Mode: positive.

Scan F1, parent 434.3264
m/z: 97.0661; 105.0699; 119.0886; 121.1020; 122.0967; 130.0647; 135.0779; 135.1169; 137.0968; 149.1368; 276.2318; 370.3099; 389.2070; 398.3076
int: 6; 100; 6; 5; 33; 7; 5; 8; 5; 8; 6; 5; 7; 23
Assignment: Tentative composition C26H44NO4+. RT 353 s.
Assigned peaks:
- 105.0699 C8H9+
- 121.1020 C9H13+
- 122.0967 C8H12N+
- 130.0647 C9H8N+
- 135.1169 C10H15+
- 137.0968 C9H13O+
- 276.2318 C18H30NO+ (C8H14O3 lost)
- 370.3099 C25H40NO+ (CH2O2 + H2O lost)
- 398.3076 C26H40NO2+ (2 H2O lost)

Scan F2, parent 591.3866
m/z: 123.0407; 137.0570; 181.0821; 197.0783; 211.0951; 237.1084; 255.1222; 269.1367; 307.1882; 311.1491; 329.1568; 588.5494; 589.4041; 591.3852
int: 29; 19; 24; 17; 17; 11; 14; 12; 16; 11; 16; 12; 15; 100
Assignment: Tentative formulas, best first: C32H56NaO8+ 0.13. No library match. RT 523 s.

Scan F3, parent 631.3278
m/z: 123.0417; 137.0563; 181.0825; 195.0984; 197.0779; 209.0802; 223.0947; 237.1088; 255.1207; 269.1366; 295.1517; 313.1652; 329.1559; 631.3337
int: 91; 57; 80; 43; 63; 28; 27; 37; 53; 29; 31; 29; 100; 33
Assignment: Tentative formulas, best first: C29H52NaO13+ 0.09. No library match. RT 719 s.

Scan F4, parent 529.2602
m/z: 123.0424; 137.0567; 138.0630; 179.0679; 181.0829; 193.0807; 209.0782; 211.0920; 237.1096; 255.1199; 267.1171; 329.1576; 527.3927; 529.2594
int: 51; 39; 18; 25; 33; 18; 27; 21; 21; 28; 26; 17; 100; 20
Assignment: Formula: undetermined. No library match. RT 529 s.

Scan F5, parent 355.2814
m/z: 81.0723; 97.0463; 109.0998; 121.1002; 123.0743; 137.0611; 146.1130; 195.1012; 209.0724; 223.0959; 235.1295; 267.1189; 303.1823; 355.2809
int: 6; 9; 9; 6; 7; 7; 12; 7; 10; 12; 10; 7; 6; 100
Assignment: Tentative composition C21H39O4+. This scan alone may not settle the call. RT 448 s.

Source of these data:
Organism or sample type: Ceratotherium simum simum
Acquired on: maXis
Preparation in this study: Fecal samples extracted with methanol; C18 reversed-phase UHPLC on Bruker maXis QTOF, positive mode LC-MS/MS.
Material: feces
Extract: methanol
Method: C18 UHPLC, Bruker maXis QTOF, positive mode
Title: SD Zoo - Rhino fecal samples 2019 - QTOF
Tags: rhino, transition, fecal metabolome
